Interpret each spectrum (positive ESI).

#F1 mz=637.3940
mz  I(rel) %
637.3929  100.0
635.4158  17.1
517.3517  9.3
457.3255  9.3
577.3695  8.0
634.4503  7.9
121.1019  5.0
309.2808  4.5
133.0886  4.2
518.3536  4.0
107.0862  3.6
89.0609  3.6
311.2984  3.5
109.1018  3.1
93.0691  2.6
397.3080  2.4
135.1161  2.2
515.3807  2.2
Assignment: By mass alone: 121.1019 C9H13+, 109.1018 C8H13+, 107.0862 C8H11+. No formula scored well. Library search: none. Elutes at 421 s.

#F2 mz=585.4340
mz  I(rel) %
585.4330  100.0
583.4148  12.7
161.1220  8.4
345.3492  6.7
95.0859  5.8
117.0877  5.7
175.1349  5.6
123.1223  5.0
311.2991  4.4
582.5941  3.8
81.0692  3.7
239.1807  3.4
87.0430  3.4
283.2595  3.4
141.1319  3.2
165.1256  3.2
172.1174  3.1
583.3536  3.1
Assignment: By mass alone: 95.0859 C7H11+, 81.0692 C6H9+. No formula scored well. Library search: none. Elutes at 498 s.

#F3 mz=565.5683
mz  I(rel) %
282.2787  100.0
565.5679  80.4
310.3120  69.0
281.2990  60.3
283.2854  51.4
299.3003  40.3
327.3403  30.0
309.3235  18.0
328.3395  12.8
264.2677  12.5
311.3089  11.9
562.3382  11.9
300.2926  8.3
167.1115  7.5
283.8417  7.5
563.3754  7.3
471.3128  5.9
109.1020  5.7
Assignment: Ion formula C36H73N2O2+; adduct and structure open. A better scan would help confirm this. Elutes at 572 s.
Annotated peaks: 565.5679 C36H73N2O2+ precursor; 310.3120 C20H40NO+; 282.2787 C18H36NO+; 264.2677 C18H34N+; 109.1020 C8H13+

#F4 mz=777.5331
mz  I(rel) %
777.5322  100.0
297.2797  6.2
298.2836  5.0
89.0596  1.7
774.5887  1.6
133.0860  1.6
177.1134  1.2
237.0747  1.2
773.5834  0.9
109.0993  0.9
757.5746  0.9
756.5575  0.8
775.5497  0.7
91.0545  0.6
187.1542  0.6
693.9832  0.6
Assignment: Best ion formula, uncertain: C39H78NaO13+. Another ion of the same compound would help confirm this. Elutes at 421 s.
Annotated peaks: 777.5322 C39H78NaO13+ precursor; 297.2797 C19H37O2+; 177.1134 C8H17O4+; 133.0860 C6H13O3+; 91.0545 C7H7+; 89.0596 C4H9O2+

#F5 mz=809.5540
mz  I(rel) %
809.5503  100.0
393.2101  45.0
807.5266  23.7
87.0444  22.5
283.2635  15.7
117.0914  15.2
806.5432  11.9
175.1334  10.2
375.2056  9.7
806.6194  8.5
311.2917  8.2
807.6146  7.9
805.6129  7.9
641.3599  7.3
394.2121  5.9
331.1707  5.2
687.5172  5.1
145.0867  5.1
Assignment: By mass alone: 145.0867 C7H13O3+, 87.0444 C4H7O2+. No formula scored well. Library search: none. Elutes at 503 s.

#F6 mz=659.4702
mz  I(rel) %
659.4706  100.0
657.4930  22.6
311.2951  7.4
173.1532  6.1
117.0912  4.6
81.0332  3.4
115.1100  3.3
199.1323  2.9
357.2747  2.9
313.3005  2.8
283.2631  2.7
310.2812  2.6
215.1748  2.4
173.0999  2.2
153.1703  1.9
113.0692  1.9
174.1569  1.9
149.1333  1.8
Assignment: By mass alone: 149.1333 C11H17+. No formula scored well. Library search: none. Elutes at 504 s.

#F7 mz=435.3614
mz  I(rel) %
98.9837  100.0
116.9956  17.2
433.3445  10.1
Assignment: C24H52O4P+; most likely C24H51O4P as [M+H]+. No structure assigned. Likely class: Organic phosphoric acids and derivatives. Elutes at 497 s.
Annotated peaks: 98.9837 H4O4P+
Structure candidates for C24H51O4P [M+H]+, most likely first: Tris(2-ethylhexyl)phosphate, CCCCC(CC)COP(=O)(OCC(CC)CCCC)OCC(CC)CCCC: 30%; dodecyl dihexyl phosphate, CCCCCCCCCCCCOP(=O)(OCCCCCC)OCCCCCC: 5%; something else: 65%

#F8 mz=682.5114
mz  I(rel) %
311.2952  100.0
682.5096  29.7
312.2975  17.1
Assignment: Best ion formula, uncertain: C35H72NO11+. Elutes at 469 s.
Annotated peaks: 682.5096 C35H72NO11+ precursor; 311.2952 C20H39O2+
Structure candidates for C35H68O11 [M+NH4]+, most likely first: CCCCCCCCCCCCCCCCCC(=O)OCCOCCOCCOCCOCCOCCOCCOCC(=O)OC: 12%; CCCCCCCCCCCCCCCCCC(=O)OCCOCCOCCOCCOCCOCCOCCOCCC(=O)O: 6%; CCCCCCCCCCCCCCCCCC(=O)OCCOCCOCCOCCOCCOCCOCCOCCOC=O (in silico): 5%; something else: 77%

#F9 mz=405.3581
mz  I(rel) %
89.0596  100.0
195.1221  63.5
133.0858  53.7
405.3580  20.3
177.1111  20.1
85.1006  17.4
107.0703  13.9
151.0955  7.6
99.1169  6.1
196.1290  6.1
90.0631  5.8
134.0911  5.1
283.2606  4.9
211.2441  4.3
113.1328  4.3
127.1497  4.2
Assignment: [M+H]+ of C23H48O5; a weak lead is 2-[2-[2-(2-pentadecoxyethoxy)ethoxy]ethoxy]ethanol, CCCCCCCCCCCCCCCOCCOCCOCCOCCO or something close to it. Likely class: Organooxygen compounds. Elutes at 418 s.
Annotated peaks: 405.3580 C23H49O5+ precursor; 195.1221 C8H19O5+; 113.1328 C8H17+; 107.0703 C4H11O3+; 99.1169 C7H15+; 85.1006 C6H13+
Structure candidates for C23H48O5 [M+H]+, most likely first: 2-[2-[2-(2-pentadecoxyethoxy)ethoxy]ethoxy]ethanol, CCCCCCCCCCCCCCCOCCOCCOCCOCCO: 69%; something else: 31%

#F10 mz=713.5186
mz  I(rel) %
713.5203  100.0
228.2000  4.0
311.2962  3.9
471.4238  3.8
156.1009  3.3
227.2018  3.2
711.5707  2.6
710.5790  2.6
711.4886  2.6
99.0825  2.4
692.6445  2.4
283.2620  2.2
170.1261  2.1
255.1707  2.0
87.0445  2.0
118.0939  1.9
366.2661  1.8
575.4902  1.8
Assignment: Best ion formula, uncertain: C38H74NaO10+. Another ion of the same compound would help confirm this. Elutes at 515 s.

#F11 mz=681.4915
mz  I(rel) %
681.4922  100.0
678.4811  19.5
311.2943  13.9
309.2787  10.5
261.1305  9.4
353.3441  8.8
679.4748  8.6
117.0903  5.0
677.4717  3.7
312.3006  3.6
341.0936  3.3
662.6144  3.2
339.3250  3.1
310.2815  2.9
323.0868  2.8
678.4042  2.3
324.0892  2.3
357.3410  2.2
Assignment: No formula scored well. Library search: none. Elutes at 507 s.

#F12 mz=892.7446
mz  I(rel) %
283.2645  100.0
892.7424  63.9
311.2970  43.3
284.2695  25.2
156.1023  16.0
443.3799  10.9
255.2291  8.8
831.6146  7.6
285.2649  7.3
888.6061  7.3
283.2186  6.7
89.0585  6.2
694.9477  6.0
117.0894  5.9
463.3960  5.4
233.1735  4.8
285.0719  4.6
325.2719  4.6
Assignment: Best ion formula, uncertain: C50H102NO11+. Another ion of the same compound would help confirm this. Elutes at 559 s.
Annotated peaks: 463.3960 C33H51O+; 325.2719 C20H37O3+; 283.2645 C18H35O2+; 233.1735 C12H25O4+; 156.1023 C8H14NO2+

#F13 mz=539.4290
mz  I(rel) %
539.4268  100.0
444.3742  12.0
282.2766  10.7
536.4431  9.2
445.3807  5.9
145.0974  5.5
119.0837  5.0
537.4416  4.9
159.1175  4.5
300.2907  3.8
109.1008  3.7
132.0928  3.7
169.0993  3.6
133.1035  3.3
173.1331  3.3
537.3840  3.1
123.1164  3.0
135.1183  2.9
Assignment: By mass alone: 173.1331 C13H17+, 159.1175 C12H15+, 123.1164 C9H15+, 109.1008 C8H13+. No formula scored well. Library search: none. Elutes at 530 s.

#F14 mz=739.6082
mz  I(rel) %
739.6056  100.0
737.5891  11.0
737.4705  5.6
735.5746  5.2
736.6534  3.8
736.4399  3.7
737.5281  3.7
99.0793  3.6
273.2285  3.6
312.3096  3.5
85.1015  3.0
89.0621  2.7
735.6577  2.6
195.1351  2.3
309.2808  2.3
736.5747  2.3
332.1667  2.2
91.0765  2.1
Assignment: By mass alone: 91.0765 C4H11O2+, 85.1015 C6H13+. No formula scored well. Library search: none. Elutes at 573 s.

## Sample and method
Species: Homo sapiens
MS platform: maXis
Study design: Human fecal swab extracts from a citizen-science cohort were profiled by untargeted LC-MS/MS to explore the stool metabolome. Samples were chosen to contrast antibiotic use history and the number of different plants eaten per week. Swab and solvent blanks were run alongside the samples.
Preparation in this study: Fecal swabs extracted in 90% ethanol with sonication, dried and resuspended; reverse-phase C18 UHPLC with water/acetonitrile and 0.1% formic acid, Bruker Impact HD qTOF, data-dependent MS/MS.
Run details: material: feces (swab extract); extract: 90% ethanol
Data set: AMG 500 09202016
